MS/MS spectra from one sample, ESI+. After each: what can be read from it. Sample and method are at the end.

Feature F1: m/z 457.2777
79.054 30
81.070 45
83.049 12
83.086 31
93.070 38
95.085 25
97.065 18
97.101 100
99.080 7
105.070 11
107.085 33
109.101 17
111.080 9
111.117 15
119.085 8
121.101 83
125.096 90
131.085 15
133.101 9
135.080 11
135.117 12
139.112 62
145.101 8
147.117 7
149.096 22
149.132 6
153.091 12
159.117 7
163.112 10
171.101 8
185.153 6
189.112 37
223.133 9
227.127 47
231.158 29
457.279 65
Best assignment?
Assigned ions: 227.127 C12H19O4+, 189.112 C9H17O4+, 139.112 C9H15O+, 97.101 C7H13+, 93.070 C7H9+, 81.070 C6H9+. Best ion formula, uncertain: C24H41O8+. Elutes at 5.5 min.

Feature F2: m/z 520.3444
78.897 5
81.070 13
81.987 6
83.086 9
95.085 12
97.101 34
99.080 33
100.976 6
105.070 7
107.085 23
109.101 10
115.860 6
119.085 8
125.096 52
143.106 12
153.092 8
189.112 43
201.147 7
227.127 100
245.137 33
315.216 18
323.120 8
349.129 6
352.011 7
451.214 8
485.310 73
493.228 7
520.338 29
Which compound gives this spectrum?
Best ion formula, uncertain: C26H50NO9+. This scan alone may not settle the call. Elutes at 6.0 min.

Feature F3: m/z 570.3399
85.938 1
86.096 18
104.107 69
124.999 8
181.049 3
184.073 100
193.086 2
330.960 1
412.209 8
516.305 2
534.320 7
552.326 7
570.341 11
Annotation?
Tentatively the lipid LPC 18:1;O3 (C26H52NO10P, [M+H]+). Elutes at 3.6 min.

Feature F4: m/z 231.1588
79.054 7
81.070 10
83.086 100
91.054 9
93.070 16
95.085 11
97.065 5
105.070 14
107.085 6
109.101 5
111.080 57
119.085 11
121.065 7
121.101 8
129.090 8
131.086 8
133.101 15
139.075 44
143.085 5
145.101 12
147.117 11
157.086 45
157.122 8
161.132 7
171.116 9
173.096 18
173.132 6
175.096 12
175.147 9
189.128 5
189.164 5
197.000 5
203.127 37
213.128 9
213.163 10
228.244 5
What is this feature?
Losses from the precursor: C2H4 to 203.127, C4H8 to 175.096. Fragment formulas: 203.127 C10H19O4+, 157.086 C8H13O3+, 133.101 C10H13+, 111.080 C7H11O+, 93.070 C7H9+, 83.086 C6H11+. [M+H]+ of C12H22O4; a weak lead is Diethyl suberate, CCOC(=O)CCCCCCC(=O)OCC or something close to it. Elutes at 5.3 min.
Structure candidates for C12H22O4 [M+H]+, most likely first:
  Diethyl suberate, CCOC(=O)CCCCCCC(=O)OCC (32%)
  other (68%)

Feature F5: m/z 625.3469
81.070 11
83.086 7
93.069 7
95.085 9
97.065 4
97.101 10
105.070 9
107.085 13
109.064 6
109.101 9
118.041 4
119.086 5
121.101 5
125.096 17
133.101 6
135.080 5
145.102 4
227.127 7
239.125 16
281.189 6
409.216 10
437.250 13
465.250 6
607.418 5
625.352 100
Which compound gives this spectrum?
Fragments with one fitting formula: 107.085 C8H11+, 97.101 C7H13+, 81.070 C6H9+. Elutes at 6.0 min.

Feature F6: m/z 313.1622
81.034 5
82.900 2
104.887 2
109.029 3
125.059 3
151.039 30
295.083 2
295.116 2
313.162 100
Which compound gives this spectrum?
Fragment formulas: 151.039 C8H7O3+, 125.059 C7H9O2+, 109.029 C6H5O2+, 81.034 C5H5O+. Likely formula C14H26O6 ([M+Na]+, ion C14H26NaO6+). Elutes at 1.0 min.

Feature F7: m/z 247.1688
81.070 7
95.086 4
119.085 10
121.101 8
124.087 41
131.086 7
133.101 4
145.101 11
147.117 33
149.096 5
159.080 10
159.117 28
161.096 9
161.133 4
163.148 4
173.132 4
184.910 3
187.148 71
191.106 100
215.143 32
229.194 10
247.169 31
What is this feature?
Losses from the precursor: CH4O to 215.143, C4H8 to 191.106, C2H4O2 to 187.148. Best ion formula, uncertain: C16H23O2+. The call may need more than this one scan. Elutes at 7.3 min.

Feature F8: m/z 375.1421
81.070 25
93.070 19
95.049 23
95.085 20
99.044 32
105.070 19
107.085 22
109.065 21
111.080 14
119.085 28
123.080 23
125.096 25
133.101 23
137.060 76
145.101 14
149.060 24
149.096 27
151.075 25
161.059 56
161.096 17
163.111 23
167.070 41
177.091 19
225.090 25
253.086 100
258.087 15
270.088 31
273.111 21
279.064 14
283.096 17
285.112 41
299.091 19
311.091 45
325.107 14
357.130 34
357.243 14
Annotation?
Peaks explained: 311.091 C18H15O5+, 285.112 C17H17O4+, 253.086 C16H13O3+, 167.070 C9H11O3+, 161.059 C10H9O2+, 137.060 C8H9O2+. Likely formula C20H22O7 ([M+H]+, ion C20H23O7+). Elutes at 3.2 min.

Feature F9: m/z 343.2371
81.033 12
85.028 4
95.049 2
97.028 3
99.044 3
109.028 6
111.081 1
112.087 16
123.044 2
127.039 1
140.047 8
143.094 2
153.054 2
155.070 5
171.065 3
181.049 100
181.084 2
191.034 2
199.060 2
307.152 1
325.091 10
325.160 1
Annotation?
Fragments with one fitting formula: 112.087 C5H10N3+, 109.028 C6H5O2+, 81.033 C5H5O+. Elutes at 2.5 min.

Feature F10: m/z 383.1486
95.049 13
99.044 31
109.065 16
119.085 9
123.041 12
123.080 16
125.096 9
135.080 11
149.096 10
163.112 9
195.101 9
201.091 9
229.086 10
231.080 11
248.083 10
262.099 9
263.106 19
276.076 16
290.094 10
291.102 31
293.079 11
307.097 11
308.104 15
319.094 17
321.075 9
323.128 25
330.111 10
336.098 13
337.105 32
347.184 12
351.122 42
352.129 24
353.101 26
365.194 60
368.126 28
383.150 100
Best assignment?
Losses from the precursor: CH4O to 351.122, C2H4O2 to 323.128. Main product ions: 351.122 C21H19O5+, 337.105 C20H17O5+. Likely formula C22H22O6 ([M+H]+, ion C22H23O6+). Elutes at 3.1 min.

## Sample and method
Mass spectrometer: Q Exactive
Run type: blank
Dataset: Homechem LCMS data
